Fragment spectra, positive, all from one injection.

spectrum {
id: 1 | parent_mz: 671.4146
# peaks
• 70.027; 30
• 120.051; 59
• 126.026; 35
• 171.125; 37
• 195.092; 46 C13H11N2+
• 199.123; 37
• 217.115; 97
• 229.137; 32
• 245.111; 127 C8H15N5O4+•
• 263.123; 33
• 279.156; 90 C12H19N6O2+
• 342.171; 50
• 360.183; 99 C21H22N5O+
• 376.215; 216 C24H28N2O2+•
• 377.218; 53
• 473.272; 1000 C20H37N6O7+ (C15H18 lost)
• 474.275; 313
• 475.277; 52
}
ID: Best ion formula, uncertain: C35H55N6O7+. The call may need more than this one scan. Observed at 206 s.

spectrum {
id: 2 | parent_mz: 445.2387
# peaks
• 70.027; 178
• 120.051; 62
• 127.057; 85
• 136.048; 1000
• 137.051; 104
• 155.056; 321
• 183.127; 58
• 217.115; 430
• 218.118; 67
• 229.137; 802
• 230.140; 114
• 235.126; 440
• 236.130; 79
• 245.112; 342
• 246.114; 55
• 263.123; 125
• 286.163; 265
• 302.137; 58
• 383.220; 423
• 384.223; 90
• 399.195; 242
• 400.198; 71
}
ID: Reads as magnesium adduct ion (MgC17H38N2O8Na+). Observed at 203 s.

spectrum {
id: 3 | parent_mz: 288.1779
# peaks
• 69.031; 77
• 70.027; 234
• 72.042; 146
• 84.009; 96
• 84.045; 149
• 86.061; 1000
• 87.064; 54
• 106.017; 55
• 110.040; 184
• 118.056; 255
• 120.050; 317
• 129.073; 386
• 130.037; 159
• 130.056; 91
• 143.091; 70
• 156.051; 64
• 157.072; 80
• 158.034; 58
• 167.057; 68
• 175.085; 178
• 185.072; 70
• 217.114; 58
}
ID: Reads as magnesium adduct ion (MgC11H26N3O4+). Observed at 141 s.

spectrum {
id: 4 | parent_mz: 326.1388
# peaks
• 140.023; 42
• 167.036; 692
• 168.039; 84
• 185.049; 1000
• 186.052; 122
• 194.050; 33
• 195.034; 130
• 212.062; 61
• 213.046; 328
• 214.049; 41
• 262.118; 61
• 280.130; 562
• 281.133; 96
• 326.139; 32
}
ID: C19H20NO4+; most likely C19H19NO4 as [M+H]+. No structure assigned. Observed at 279 s.

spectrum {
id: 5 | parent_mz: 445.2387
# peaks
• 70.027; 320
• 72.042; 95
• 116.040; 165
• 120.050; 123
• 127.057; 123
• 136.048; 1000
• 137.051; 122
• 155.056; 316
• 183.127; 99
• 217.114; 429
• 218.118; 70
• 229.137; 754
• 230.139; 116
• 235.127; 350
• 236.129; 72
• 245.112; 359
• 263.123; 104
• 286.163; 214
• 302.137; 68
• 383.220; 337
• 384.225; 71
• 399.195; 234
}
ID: Reads as magnesium adduct ion (MgC17H38N2O8Na+). Observed at 206 s.

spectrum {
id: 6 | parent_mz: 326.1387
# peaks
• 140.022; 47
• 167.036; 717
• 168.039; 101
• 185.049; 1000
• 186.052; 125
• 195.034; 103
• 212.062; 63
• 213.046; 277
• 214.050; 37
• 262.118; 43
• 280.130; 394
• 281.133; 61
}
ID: C19H20NO4+; most likely C19H19NO4 as [M+H]+. No structure assigned. Observed at 280 s.

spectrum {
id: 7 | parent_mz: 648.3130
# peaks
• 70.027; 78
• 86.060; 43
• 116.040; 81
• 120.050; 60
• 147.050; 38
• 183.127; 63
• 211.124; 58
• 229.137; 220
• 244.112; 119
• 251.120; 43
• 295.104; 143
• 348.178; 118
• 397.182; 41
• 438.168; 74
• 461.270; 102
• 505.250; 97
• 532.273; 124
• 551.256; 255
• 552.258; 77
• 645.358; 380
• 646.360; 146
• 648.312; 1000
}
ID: Low-mass fragments fit 86.060 C4H8NO+. Formula: undetermined. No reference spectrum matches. Observed at 231 s.

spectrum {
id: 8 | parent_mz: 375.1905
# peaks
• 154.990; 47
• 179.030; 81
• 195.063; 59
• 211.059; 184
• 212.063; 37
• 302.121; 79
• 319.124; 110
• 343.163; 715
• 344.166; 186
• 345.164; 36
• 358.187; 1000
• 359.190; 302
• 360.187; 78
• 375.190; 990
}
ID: Best ion formula, uncertain: C20H27N2O5+. Another ion of the same compound would help confirm this. Observed at 278 s.

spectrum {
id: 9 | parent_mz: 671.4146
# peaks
• 70.026; 42
• 120.051; 72
• 126.026; 45
• 171.125; 40
• 195.092; 54 C13H11N2+
• 199.123; 39
• 217.114; 120
• 229.137; 42
• 245.111; 144 C8H15N5O4+•
• 263.124; 47 C10H19N2O6+
• 279.156; 99 C12H19N6O2+
• 342.172; 56 C21H20N5+
• 360.183; 109 C21H22N5O+
• 376.215; 230 C24H28N2O2+•
• 377.219; 55
• 473.272; 1000 C20H37N6O7+ (C15H18 lost)
• 474.275; 325
• 475.278; 49
}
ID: Best ion formula, uncertain: C35H55N6O7+. The call may need more than this one scan. Observed at 207 s.

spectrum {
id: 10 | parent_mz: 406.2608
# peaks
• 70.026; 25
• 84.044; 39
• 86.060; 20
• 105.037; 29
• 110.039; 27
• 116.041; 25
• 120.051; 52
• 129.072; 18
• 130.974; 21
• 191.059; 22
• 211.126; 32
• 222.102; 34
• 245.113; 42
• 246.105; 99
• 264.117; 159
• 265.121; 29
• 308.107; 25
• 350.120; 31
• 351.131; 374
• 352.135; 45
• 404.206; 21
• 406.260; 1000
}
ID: Low-mass fragments fit 86.060 C4H8NO+, 84.044 C4H6NO+. Formula: undetermined. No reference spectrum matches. Observed at 248 s.

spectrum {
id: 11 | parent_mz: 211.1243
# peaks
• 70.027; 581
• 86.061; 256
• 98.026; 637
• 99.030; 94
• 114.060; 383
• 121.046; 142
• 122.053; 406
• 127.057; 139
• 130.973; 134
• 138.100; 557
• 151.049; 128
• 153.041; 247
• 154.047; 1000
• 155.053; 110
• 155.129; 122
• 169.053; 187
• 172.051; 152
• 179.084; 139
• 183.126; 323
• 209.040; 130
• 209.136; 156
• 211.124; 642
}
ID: Formula: undetermined. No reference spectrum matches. Observed at 257 s.

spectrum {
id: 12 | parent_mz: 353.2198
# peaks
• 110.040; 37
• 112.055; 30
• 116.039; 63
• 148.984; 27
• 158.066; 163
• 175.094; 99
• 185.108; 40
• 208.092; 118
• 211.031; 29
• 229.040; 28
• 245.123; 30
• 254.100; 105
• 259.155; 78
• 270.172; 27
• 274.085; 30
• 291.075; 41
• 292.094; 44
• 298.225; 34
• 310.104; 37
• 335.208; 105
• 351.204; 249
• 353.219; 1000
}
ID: Precursor loses H2O to 335.208. Formula: undetermined. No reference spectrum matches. Observed at 246 s.

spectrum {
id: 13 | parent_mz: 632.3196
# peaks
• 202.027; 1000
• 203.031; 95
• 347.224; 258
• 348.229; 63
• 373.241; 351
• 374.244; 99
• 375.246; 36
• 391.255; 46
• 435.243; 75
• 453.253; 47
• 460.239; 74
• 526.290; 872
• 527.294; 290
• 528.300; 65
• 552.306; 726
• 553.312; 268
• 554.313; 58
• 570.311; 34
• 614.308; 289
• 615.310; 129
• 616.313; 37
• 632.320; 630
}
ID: Precursor loses H2O to 614.308. Formula: undetermined. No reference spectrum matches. Observed at 282 s.

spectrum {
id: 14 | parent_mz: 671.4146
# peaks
• 120.051; 55
• 126.026; 36
• 171.126; 33
• 195.092; 41 C13H11N2+
• 199.124; 35
• 217.115; 91
• 245.112; 115 C8H15N5O4+•
• 279.157; 89 C12H19N6O2+
• 342.172; 47 C21H20N5+
• 360.183; 79
• 376.215; 218 C24H28N2O2+•
• 377.218; 51
• 473.272; 1000 C20H37N6O7+ (C15H18 lost)
• 474.275; 309
• 475.278; 46
}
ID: Best ion formula, uncertain: C35H55N6O7+. The call may need more than this one scan. Observed at 203 s.

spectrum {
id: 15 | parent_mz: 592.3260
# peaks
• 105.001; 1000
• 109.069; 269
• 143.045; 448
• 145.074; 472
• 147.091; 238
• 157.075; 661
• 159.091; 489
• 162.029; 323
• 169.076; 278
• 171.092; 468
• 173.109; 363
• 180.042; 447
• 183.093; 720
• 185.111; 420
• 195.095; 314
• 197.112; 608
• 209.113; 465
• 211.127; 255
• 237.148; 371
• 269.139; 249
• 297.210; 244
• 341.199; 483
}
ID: Low-mass fragments fit 169.076 C11H9N2+, 159.091 C10H11N2+, 147.091 C9H11N2+, 143.045 C5H7N2O3+. Commonly read as 159.091 (tryptophan immonium), though other structures fit. Formula: undetermined. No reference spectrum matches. Observed at 284 s.

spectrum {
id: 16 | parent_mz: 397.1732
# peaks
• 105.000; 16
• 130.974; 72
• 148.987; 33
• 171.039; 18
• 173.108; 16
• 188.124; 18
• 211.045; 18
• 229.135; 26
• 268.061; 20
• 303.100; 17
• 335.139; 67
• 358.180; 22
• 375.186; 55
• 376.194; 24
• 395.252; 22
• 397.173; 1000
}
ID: Best ion formula, uncertain: C20H26N2NaO5+. This scan alone may not settle the call. Observed at 277 s.

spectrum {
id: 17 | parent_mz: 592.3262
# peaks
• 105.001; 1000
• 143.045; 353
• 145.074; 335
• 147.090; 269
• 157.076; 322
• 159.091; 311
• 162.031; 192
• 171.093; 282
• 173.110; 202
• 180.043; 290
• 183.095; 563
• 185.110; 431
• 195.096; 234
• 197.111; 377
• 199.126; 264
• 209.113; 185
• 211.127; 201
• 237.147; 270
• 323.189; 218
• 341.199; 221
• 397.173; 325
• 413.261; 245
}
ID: Low-mass fragments fit 159.091 C10H11N2+, 157.076 C10H9N2+. Commonly read as 159.091 (tryptophan immonium), though other structures fit. Formula: undetermined. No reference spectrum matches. Observed at 278 s.

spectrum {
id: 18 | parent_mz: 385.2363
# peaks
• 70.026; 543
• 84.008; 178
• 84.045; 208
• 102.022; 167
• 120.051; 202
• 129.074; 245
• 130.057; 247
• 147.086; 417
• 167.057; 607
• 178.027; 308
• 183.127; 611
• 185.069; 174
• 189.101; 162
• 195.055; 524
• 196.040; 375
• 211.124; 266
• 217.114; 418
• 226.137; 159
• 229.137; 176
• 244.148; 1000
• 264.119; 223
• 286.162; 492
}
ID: Low-mass fragments fit 84.045 C4H6NO+, 84.008 C3H2NO2+. Commonly read as 84.045 (glutamate or glutamine fragment), though other structures fit. Formula: undetermined. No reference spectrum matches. Observed at 136 s.

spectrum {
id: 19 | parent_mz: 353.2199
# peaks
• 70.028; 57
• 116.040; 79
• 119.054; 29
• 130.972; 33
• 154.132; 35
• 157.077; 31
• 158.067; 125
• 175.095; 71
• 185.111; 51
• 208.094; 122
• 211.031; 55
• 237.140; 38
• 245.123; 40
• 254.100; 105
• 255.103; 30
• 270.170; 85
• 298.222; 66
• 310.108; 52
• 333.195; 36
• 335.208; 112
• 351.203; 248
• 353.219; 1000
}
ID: Precursor loses H2O to 335.208. Formula: undetermined. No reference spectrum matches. Observed at 248 s.

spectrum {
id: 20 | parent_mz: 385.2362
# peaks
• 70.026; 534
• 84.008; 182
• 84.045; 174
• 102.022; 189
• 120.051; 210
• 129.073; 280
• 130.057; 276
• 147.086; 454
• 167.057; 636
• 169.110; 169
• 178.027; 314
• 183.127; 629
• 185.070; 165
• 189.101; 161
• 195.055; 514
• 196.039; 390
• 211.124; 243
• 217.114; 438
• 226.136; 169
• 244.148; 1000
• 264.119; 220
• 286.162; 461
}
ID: Low-mass fragments fit 84.045 C4H6NO+, 84.008 C3H2NO2+. Commonly read as 84.045 (glutamate or glutamine fragment), though other structures fit. Formula: undetermined. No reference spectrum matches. Observed at 137 s.

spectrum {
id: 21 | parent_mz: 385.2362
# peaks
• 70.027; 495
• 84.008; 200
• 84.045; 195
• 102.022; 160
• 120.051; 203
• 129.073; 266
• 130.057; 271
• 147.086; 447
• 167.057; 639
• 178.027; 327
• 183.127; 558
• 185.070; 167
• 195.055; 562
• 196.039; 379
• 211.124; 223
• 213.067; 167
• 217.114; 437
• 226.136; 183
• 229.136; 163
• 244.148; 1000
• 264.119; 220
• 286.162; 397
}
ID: Low-mass fragments fit 84.045 C4H6NO+, 84.008 C3H2NO2+. Commonly read as 84.045 (glutamate or glutamine fragment), though other structures fit. Formula: undetermined. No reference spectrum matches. Observed at 138 s.

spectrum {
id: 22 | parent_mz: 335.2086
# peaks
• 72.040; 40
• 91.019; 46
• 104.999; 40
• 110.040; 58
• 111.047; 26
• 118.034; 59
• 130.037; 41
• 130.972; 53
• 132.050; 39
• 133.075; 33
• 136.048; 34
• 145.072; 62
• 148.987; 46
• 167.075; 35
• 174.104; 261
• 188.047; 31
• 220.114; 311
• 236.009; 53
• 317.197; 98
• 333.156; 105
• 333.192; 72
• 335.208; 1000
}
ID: Precursor loses H2O to 317.197. Formula: undetermined. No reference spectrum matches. Observed at 261 s.

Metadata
Organism or sample type: Staphylococcus sp.
Acquired on: impact HD
Preparation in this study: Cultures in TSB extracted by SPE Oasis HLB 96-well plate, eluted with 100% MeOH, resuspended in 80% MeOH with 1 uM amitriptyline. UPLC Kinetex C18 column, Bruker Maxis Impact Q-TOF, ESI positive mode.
Setting: human skin isolate
Medium: TSB
Extract: SPE HLB, 100% MeOH elution
Material: culture extract of skin isolate
Study: Human Skin Microbiome Isolates
Accession: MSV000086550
